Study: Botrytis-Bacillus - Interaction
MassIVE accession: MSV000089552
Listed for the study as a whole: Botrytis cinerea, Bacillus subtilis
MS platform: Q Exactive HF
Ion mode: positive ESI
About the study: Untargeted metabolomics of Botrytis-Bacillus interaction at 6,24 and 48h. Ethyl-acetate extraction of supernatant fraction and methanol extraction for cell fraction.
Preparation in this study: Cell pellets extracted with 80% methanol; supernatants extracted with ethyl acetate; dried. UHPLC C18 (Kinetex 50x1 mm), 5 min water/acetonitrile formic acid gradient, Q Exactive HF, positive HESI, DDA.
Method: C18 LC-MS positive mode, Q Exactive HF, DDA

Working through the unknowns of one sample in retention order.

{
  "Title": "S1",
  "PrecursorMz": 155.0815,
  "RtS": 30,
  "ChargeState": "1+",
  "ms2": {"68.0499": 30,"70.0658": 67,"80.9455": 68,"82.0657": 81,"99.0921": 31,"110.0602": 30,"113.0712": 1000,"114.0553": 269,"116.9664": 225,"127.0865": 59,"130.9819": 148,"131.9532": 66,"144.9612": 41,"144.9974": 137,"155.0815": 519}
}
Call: Likely formula C7H10N2O2 ([M+H]+, ion C7H11N2O2+). Confidence 0.83.
Annotated peaks: 70.0658 C4H8N+ loss of C3H3NO2 | 82.0657 C5H8N+ loss of C2H3NO2 | 113.0712 C5H9N2O+ loss of C2H2O | 114.0553 C5H8NO2+ loss of C2H3N | 127.0865 C6H11N2O+ loss of CO | 155.0815 precursor

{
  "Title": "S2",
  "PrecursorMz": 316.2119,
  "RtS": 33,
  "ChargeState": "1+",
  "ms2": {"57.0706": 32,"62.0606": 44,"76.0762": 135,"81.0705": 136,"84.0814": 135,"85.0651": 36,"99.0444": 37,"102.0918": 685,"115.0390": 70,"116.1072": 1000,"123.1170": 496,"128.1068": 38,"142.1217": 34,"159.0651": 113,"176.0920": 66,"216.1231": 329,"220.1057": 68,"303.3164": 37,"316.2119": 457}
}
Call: Tentatively COC(=O)CCC(=O)OCCN1C(C)(C)CC(O)CC1(C)C or a related isomer (C16H29NO5, [M+H]+). Confidence 0.52.
Annotated peaks: 62.0606 C2H8NO+ | 76.0762 C3H10NO+ | 81.0705 C6H9+ | 84.0814 C5H10N+ | 102.0918 C5H12NO+ | 115.0390 C5H7O3+ | 116.1072 C6H14NO+ | 123.1170 C9H15+ | 159.0651 C7H11O4+ | 176.0920 C7H14NO4+ | 216.1231 C10H18NO4+ | 316.2119 precursor
Possible structures for C16H29NO5 [M+H]+ (probability): COC(=O)CCC(=O)OCCN1C(C)(C)CC(O)CC1(C)C, p=0.32 | C=C(CC(=O)OC)OOCCN1C(C)(C)CC(O)CC1(C)C, p=0.06 | COC(=O)CCC(=O)OCCN1C(C)(C)CCC(O)C1(C)C, p=0.05 | COC(=O)CCC(=O)OC1CC(C)(C)N(CCO)C(C)(C)C1 (in silico), p=0.03 | not listed, p=0.54

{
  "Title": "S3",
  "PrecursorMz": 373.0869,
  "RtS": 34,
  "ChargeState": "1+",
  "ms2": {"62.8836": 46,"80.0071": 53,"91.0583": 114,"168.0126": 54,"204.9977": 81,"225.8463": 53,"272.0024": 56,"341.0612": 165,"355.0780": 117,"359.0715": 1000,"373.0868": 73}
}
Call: Mass differences fit H2O to 355.0780, CH4O to 341.0612. Tentative formulas, best first: C19H19ClN2O2P+ 0.25.

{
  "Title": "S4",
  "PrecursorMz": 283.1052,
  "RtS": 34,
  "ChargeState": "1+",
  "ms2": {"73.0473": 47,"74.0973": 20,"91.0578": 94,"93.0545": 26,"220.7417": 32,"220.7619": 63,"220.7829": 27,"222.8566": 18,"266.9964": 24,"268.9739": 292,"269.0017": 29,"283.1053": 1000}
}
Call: Ion formula C14H16N2NaO3+; adduct and structure open. Another ion of the same compound would help confirm this.

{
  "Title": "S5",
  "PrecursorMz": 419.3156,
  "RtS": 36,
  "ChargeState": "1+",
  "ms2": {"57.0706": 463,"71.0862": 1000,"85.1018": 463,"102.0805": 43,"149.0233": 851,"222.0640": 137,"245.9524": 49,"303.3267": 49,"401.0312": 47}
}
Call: Likely formula C26H42O4 ([M+H]+, ion C26H43O4+). Confidence 0.97.
Annotated peaks: 57.0706 C4H9+ | 71.0862 C5H11+ | 85.1018 C6H13+ | 149.0233 C8H5O3+
Possible structures for C26H42O4 [M+H]+ (probability): Diisononyl phthalate, CC(C)CCCCCCOC(=O)c1ccccc1C(=O)OCCCCCCC(C)C, p=0.30 | Bis(3,5,5-trimethylhexyl) phthalate, CC(CCOC(=O)c1ccccc1C(=O)OCCC(C)CC(C)(C)C)CC(C)(C)C, p=0.05 | bis(2,4-dimethylheptyl) benzene-1,2-dicarboxylate, CCCC(C)CC(C)COC(=O)c1ccccc1C(=O)OCC(C)CC(C)CCC, p=0.03 | not listed, p=0.62

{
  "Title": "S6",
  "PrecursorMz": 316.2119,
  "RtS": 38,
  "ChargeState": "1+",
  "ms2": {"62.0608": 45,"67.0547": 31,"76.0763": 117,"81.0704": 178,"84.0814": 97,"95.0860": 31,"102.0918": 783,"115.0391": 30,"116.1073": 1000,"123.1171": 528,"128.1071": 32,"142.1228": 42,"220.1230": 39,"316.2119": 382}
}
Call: Tentatively COC(=O)CCC(=O)OCCN1C(C)(C)CC(O)CC1(C)C or a related isomer (C16H29NO5, [M+H]+). Confidence 0.52.
Annotated peaks: 62.0608 C2H8NO+ | 76.0763 C3H10NO+ | 81.0704 C6H9+ | 84.0814 C5H10N+ | 102.0918 C5H12NO+ | 116.1073 C6H14NO+ | 123.1171 C9H15+ | 142.1228 C8H16NO+ | 316.2119 precursor
Possible structures for C16H29NO5 [M+H]+ (probability): COC(=O)CCC(=O)OCCN1C(C)(C)CC(O)CC1(C)C, p=0.32 | C=C(CC(=O)OC)OOCCN1C(C)(C)CC(O)CC1(C)C, p=0.06 | COC(=O)CCC(=O)OCCN1C(C)(C)CCC(O)C1(C)C, p=0.05 | COC(=O)CCC(=O)OC1CC(C)(C)N(CCO)C(C)(C)C1 (in silico), p=0.03 | not listed, p=0.54

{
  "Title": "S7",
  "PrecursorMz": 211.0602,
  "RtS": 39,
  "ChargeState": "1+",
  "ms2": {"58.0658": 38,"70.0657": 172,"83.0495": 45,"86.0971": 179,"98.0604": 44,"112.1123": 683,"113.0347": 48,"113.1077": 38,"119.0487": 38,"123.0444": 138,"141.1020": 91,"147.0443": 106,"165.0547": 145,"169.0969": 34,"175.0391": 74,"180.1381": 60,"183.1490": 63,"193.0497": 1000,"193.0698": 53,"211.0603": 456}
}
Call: Mass differences fit H2O to 193.0497, CH2O2 to 165.0547, CH2O2 + H2O to 147.0443. Small ions: 123.0444 C7H7O2+.

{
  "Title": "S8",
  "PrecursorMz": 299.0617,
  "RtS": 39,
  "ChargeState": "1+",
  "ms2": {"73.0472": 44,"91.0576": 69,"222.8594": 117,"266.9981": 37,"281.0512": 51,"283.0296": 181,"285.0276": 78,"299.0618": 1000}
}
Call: Likely metal adduct ion. Confidence 0.52.

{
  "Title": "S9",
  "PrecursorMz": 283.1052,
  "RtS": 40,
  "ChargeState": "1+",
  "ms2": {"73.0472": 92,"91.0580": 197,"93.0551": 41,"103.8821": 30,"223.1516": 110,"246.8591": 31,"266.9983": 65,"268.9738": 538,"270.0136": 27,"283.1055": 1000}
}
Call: Ion formula C14H16N2NaO3+; adduct and structure open. Another ion of the same compound would help confirm this.

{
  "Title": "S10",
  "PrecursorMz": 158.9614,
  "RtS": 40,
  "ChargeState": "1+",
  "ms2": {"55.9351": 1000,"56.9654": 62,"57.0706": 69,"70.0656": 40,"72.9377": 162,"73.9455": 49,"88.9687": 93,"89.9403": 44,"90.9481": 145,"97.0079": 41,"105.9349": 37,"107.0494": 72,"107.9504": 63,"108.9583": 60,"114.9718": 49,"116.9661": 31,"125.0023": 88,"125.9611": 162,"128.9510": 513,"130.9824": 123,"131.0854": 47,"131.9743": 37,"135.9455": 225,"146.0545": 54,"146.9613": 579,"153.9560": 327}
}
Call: Likely inorganic or metal-containing ion. Confidence 0.80.

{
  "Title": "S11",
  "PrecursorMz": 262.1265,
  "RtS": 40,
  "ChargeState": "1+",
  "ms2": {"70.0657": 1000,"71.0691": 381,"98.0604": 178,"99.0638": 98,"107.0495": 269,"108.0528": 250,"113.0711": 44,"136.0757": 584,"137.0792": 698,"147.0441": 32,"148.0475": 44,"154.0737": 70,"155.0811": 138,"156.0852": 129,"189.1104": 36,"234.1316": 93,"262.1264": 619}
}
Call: cyclo(tyrosyl-prolyl), O=C1NC(Cc2ccc(O)cc2)C(=O)N2CCCC12 or a close isomer (C14H16N2O3, [M+H]+). The selected precursor is its M+1 isotope peak. Confidence 0.93.

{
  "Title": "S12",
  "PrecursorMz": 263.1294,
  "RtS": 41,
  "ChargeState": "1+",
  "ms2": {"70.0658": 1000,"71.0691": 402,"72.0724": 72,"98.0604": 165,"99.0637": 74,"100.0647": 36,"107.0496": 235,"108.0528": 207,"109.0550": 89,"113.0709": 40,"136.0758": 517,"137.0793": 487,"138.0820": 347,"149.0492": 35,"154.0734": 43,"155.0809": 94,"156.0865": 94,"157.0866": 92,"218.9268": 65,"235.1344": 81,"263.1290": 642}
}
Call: Small ions: 157.0866 C8H13O3+, 107.0496 C7H7O+, 70.0658 C4H8N+. Possible markers: 70.0658 (proline immonium).

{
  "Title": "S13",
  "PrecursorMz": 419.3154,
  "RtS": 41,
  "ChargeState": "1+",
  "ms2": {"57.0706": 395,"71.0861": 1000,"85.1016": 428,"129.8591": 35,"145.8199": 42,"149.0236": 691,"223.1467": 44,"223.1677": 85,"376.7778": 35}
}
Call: Likely formula C26H42O4 ([M+H]+, ion C26H43O4+). Confidence 0.97.
Annotated peaks: 57.0706 C4H9+ | 71.0861 C5H11+ | 85.1016 C6H13+ | 149.0236 C8H5O3+
Possible structures for C26H42O4 [M+H]+ (probability): Diisononyl phthalate, CC(C)CCCCCCOC(=O)c1ccccc1C(=O)OCCCCCCC(C)C, p=0.30 | Bis(3,5,5-trimethylhexyl) phthalate, CC(CCOC(=O)c1ccccc1C(=O)OCCC(C)CC(C)(C)C)CC(C)(C)C, p=0.05 | bis(2,4-dimethylheptyl) benzene-1,2-dicarboxylate, CCCC(C)CC(C)COC(=O)c1ccccc1C(=O)OCC(C)CC(C)CCC, p=0.03 | not listed, p=0.62

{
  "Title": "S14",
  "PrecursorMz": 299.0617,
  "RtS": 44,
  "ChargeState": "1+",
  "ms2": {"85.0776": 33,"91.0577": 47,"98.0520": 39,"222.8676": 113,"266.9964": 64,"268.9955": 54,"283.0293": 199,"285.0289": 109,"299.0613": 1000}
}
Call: Likely metal adduct ion. Confidence 0.52.

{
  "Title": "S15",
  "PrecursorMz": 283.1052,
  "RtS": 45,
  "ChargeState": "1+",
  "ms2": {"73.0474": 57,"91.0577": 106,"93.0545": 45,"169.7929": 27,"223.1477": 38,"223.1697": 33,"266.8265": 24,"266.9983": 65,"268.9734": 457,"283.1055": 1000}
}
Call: Ion formula C14H16N2NaO3+; adduct and structure open. Another ion of the same compound would help confirm this.
